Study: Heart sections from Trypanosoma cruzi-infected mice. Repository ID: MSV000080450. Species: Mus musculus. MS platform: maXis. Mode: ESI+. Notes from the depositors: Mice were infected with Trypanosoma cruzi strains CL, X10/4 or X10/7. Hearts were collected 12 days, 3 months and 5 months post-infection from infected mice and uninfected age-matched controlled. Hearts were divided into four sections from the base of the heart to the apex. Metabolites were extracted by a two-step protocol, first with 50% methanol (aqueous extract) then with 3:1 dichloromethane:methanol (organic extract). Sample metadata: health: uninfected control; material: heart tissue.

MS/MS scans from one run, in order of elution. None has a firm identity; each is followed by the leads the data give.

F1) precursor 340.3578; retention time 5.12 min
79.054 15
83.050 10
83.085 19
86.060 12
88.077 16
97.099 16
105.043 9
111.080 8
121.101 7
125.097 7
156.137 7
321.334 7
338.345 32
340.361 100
Ion formula probably C22H46NO+. Estimated probability 0.56.
Chance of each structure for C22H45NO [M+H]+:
0.39 Docosanamide, CCCCCCCCCCCCCCCCCCCCCC(N)=O
0.61 none of these
Annotated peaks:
m/z 79.054 C6H7+
m/z 83.050 C5H7O+
m/z 83.085 C6H11+
m/z 86.060 C4H8NO+
m/z 88.077 C4H10NO+
m/z 111.080 C7H11O+
m/z 121.101 C9H13+
m/z 125.097 C8H13O+
m/z 340.361 C22H46NO+ precursor

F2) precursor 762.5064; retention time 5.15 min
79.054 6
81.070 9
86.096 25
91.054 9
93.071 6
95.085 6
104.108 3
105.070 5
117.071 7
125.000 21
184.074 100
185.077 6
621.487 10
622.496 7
Ion formula probably C43H73NO8P+. Class: Glycerophospholipids. This scan alone may not settle the call. Estimated probability 0.85.
Annotated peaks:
m/z 79.054 C6H7+
m/z 81.070 C6H9+
m/z 86.096 C5H12N+
m/z 91.054 C7H7+
m/z 93.071 C7H9+
m/z 95.085 C7H11+
m/z 105.070 C8H9+
m/z 117.071 C9H9+
m/z 621.487 C41H65O4+ (C2H8NO4P lost)
m/z 622.496 C37H69NO4P+ (C6H4O4 lost)

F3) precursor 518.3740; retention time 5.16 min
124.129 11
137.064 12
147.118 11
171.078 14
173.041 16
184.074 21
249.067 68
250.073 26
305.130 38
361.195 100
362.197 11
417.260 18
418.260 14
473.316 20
Precursor loses C2H7N to 473.316. No formula scored well. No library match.

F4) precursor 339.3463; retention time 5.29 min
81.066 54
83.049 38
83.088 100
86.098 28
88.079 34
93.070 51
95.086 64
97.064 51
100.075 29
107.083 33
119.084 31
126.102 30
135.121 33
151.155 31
By mass alone: 95.086 C7H11+. No formula scored well. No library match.

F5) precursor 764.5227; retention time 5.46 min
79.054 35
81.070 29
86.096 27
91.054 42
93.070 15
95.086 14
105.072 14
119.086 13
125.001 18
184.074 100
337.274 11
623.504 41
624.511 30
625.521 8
Ion formula probably C43H75NO8P+. Estimated probability 0.76.
Annotated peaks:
m/z 79.054 C6H7+
m/z 81.070 C6H9+
m/z 86.096 C5H12N+
m/z 91.054 C7H7+
m/z 93.070 C7H9+
m/z 95.086 C7H11+
m/z 119.086 C9H11+
m/z 337.274 C21H37O3+
m/z 623.504 C41H67O4+ (C2H8NO4P lost)
m/z 624.511 C37H71NO4P+ (C6H4O4 lost)
m/z 625.521 C41H69O4+ (C2H6NO4P lost)

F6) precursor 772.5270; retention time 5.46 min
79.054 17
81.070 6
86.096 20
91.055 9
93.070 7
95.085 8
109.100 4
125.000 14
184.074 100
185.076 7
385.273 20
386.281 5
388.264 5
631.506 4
By mass alone: 91.055 C7H7+, 86.096 C5H12N+, 81.070 C6H9+. No formula scored well. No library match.

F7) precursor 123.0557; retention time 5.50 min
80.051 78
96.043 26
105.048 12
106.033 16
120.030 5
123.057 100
Precursor loses HNCO to 80.051. Ranked ion formulas (unconfirmed): C6H7N2O+ (score 0.91, explains 59%). If right, neutral C6H6N2O, [M+H]+. If C6H7N2O+: main product ions: 96.043 C5H6NO+, 80.051 C5H6N+. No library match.

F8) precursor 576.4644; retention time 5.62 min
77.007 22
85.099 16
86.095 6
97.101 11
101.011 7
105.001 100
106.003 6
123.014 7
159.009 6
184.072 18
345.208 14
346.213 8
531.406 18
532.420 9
C32H66NO5S+; most likely C32H62O5S as [M+NH4]+. No structure assigned. This scan alone may not settle the call. Estimated probability 0.74.
Annotated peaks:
m/z 97.101 C7H13+
m/z 105.001 C3H5O2S+
m/z 531.406 C30H59O5S+ (C2H7N lost)

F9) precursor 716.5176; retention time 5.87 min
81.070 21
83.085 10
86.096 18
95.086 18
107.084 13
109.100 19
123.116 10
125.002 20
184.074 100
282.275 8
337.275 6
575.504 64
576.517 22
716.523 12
Ion formula probably C39H75NO8P+. This scan alone may not settle the call. Estimated probability 0.88.
Annotated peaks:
m/z 81.070 C6H9+
m/z 83.085 C6H11+
m/z 86.096 C5H12N+
m/z 95.086 C7H11+
m/z 109.100 C8H13+
m/z 123.116 C9H15+
m/z 337.275 C21H37O3+
m/z 575.504 C37H67O4+ (C2H8NO4P lost)
m/z 716.523 C39H75NO8P+ precursor

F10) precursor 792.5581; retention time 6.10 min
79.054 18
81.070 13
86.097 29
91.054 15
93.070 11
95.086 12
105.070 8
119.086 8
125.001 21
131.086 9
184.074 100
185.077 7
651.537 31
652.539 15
Ion formula probably C45H79NO8P+. This scan alone may not settle the call. Estimated probability 0.51.
Annotated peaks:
m/z 79.054 C6H7+
m/z 81.070 C6H9+
m/z 86.097 C5H12N+
m/z 91.054 C7H7+
m/z 93.070 C7H9+
m/z 95.086 C7H11+
m/z 105.070 C8H9+
m/z 119.086 C9H11+
m/z 131.086 C10H11+
m/z 651.537 C43H71O4+ (C2H8NO4P lost)

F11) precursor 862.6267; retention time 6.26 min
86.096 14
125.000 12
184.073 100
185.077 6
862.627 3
C50H89NO8P+; most likely C50H88NO8P as [M+H]+. No structure assigned. This scan alone may not settle the call. Estimated probability 0.73.
Annotated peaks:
m/z 86.096 C5H12N+
m/z 862.627 C50H89NO8P+ precursor

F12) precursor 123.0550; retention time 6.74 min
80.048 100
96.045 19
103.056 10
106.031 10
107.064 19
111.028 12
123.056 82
[M+H]+ of C6H6N2O, probably Nicotinamide, NC(=O)c1cccnc1. Class: Pyridines and derivatives. Estimated probability 0.86.
Chance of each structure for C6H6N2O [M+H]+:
0.86 Nicotinamide, NC(=O)c1cccnc1
0.14 none of these
Annotated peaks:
m/z 80.048 C5H6N+ (HNCO lost)
m/z 96.045 C5H6NO+ (HCN lost)
m/z 123.056 C6H7N2O+ precursor

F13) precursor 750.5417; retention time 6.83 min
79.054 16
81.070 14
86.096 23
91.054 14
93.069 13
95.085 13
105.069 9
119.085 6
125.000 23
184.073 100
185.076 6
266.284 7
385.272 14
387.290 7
Ion formula probably C43H77NO7P+. Class: Glycerophospholipids. Estimated probability 0.87.
Annotated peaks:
m/z 79.054 C6H7+
m/z 81.070 C6H9+
m/z 86.096 C5H12N+
m/z 91.054 C7H7+
m/z 93.069 C7H9+
m/z 95.085 C7H11+
m/z 105.069 C8H9+
m/z 119.085 C9H11+
m/z 266.284 C18H36N+
m/z 387.290 C25H39O3+

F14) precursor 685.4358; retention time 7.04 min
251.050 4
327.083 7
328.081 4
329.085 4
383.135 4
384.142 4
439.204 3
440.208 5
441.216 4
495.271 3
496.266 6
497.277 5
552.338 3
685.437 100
No formula scored well. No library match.

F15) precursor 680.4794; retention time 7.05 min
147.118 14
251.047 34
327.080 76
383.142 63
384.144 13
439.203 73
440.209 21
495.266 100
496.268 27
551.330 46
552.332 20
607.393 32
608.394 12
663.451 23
[M+NH4]+ of C42H63O4P, probably Tris(2,4-di-tert-butylphenyl)phosphate, CC(C)(C)c1ccc(OP(=O)(Oc2ccc(C(C)(C)C)cc2C(C)(C)C)Oc2ccc(C(C)(C)C)cc2C(C)(C)C)c(C(C)(C)C)c1. Estimated probability 0.71.
Chance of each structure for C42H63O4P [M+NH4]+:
0.71 Tris(2,4-di-tert-butylphenyl)phosphate, CC(C)(C)c1ccc(OP(=O)(Oc2ccc(C(C)(C)C)cc2C(C)(C)C)Oc2ccc(C(C)(C)C)cc2C(C)(C)C)c(C(C)(C)C)c1
0.29 none of these
Annotated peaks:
m/z 147.118 C11H15+
m/z 251.047 C12H12O4P+
m/z 383.142 C22H24O4P+
m/z 439.203 C26H32O4P+
m/z 495.266 C30H40O4P+ (C12H27N lost)
m/z 551.330 C34H48O4P+ (C8H19N lost)
m/z 607.393 C38H56O4P+ (C4H11N lost)
m/z 663.451 C42H64O4P+ (NH3 lost)

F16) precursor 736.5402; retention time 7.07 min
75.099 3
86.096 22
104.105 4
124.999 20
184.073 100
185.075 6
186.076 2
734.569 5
Tentatively the lipid PC 31:0;O (C39H78NO9P, [M+H]+). Estimated probability 0.66.
Annotated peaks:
m/z 86.096 C5H12N+

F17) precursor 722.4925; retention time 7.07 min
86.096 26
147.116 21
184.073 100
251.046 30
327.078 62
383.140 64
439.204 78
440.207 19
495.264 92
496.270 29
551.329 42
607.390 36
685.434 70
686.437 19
Likely the lipid PC 29:1;O2 (C37H72NO10P, [M+H]+). Estimated probability 0.84.
Annotated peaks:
m/z 86.096 C5H12N+
m/z 147.116 C11H15+
m/z 251.046 C12H12O4P+
m/z 496.270 C22H43NO9P+

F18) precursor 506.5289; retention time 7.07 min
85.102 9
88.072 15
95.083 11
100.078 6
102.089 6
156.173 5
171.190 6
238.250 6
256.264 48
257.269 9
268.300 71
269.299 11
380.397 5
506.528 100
Ion formula probably C34H68NO+. This scan alone may not settle the call. Estimated probability 0.59.
Chance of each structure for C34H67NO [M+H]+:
0.23 N-[(Z)-octadec-9-enyl]hexadecanamide, CCCCCCCCC=CCCCCCCCCNC(=O)CCCCCCCCCCCCCCC
0.77 none of these
Annotated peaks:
m/z 85.102 C6H13+
m/z 256.264 C16H34NO+
m/z 268.300 C18H38N+
m/z 506.528 C34H68NO+ precursor

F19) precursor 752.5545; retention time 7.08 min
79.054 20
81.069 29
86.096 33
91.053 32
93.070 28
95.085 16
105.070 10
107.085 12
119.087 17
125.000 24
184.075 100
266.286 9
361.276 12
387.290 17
Ion formula probably C43H79NO7P+. Estimated probability 0.58.
Annotated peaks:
m/z 79.054 C6H7+
m/z 81.069 C6H9+
m/z 86.096 C5H12N+
m/z 91.053 C7H7+
m/z 93.070 C7H9+
m/z 95.085 C7H11+
m/z 105.070 C8H9+
m/z 107.085 C8H11+
m/z 119.087 C9H11+
m/z 266.286 C18H36N+
m/z 361.276 C23H37O3+
m/z 387.290 C25H39O3+

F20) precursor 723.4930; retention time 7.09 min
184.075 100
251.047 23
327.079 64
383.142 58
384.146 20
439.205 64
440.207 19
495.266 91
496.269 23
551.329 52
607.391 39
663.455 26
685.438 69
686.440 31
Ion formula probably C37H73NO10P+. The selected precursor is its M+1 isotope peak.

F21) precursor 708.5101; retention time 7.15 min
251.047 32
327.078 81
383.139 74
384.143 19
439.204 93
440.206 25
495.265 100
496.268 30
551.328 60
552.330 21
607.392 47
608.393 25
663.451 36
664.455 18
Precursor loses C2H7N to 663.451. No formula scored well. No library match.

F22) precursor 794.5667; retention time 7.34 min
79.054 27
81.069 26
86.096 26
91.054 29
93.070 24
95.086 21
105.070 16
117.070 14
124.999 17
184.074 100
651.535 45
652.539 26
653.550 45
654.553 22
Ion formula probably C45H81NO8P+. Class: Glycerophospholipids. Estimated probability 0.80.
Annotated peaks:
m/z 79.054 C6H7+
m/z 81.069 C6H9+
m/z 86.096 C5H12N+
m/z 91.054 C7H7+
m/z 93.070 C7H9+
m/z 95.086 C7H11+
m/z 105.070 C8H9+
m/z 117.070 C9H9+
m/z 652.539 C39H75NO4P+ (C6H6O4 lost)
m/z 653.550 C43H73O4+ (C2H8NO4P lost)

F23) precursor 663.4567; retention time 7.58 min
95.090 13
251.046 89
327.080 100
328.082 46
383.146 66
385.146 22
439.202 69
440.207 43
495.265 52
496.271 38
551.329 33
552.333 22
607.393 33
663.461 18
Precursor loses C4H8 to 607.393. No formula scored well. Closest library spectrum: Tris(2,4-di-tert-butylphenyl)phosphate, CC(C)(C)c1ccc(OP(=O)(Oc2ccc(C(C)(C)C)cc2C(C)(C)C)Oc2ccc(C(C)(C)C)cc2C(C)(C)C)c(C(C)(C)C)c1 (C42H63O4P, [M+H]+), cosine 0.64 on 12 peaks; too weak to name it.

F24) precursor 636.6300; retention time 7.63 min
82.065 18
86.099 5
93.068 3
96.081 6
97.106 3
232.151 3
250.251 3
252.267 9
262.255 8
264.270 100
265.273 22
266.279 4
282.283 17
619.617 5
Tentatively the lipid Cer 41:1;O2 (C41H81NO3, [M+H]+). This scan alone may not settle the call. Estimated probability 0.64.
Annotated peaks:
m/z 82.065 C5H8N+
m/z 96.081 C6H10N+
m/z 252.267 C17H34N+
m/z 262.255 C18H32N+
m/z 264.270 C18H34N+

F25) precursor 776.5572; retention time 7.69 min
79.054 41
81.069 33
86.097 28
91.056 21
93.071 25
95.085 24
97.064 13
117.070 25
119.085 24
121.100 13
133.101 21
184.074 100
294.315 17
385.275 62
Ion formula probably C45H79NO7P+. Class: Glycerophospholipids. Estimated probability 0.85.
Annotated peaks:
m/z 79.054 C6H7+
m/z 81.069 C6H9+
m/z 86.097 C5H12N+
m/z 91.056 C7H7+
m/z 93.071 C7H9+
m/z 95.085 C7H11+
m/z 97.064 C6H9O+
m/z 117.070 C9H9+
m/z 119.085 C9H11+
m/z 121.100 C9H13+
m/z 133.101 C10H13+
m/z 294.315 C20H40N+

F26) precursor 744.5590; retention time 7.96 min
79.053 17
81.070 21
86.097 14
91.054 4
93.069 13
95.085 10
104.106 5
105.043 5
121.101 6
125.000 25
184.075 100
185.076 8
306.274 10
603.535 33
Ion formula probably C41H79NO8P+. Class: Glycerophospholipids. Estimated probability 0.80.
Annotated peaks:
m/z 81.070 C6H9+
m/z 86.097 C5H12N+
m/z 91.054 C7H7+
m/z 93.069 C7H9+
m/z 95.085 C7H11+
m/z 104.106 C5H14NO+
m/z 121.101 C9H13+
m/z 603.535 C39H71O4+ (C2H8NO4P lost)

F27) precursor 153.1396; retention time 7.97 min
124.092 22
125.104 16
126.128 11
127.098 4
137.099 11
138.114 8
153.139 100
Ion formula probably C9H17N2+.

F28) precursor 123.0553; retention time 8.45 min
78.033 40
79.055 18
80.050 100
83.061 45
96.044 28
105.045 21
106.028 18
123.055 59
[M+H]+ of C6H6N2O, probably Nicotinamide, NC(=O)c1cccnc1. Class: Pyridines and derivatives. Estimated probability 0.87.
Chance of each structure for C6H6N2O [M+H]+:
0.87 Nicotinamide, NC(=O)c1cccnc1
0.13 none of these
Annotated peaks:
m/z 78.033 C5H4N+ (CH3NO lost)
m/z 80.050 C5H6N+ (HNCO lost)
m/z 96.044 C5H6NO+ (HCN lost)
m/z 105.045 C6H5N2+ (H2O lost)
m/z 106.028 C6H4NO+ (NH3 lost)
m/z 123.055 C6H7N2O+ precursor

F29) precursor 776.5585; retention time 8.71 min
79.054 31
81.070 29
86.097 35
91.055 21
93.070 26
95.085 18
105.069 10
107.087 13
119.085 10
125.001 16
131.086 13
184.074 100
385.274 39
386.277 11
Ion formula probably C45H79NO7P+. Class: Glycerophospholipids. Estimated probability 0.85.
Annotated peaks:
m/z 79.054 C6H7+
m/z 81.070 C6H9+
m/z 86.097 C5H12N+
m/z 91.055 C7H7+
m/z 93.070 C7H9+
m/z 95.085 C7H11+
m/z 105.069 C8H9+
m/z 107.087 C8H11+
m/z 119.085 C9H11+
m/z 131.086 C10H11+
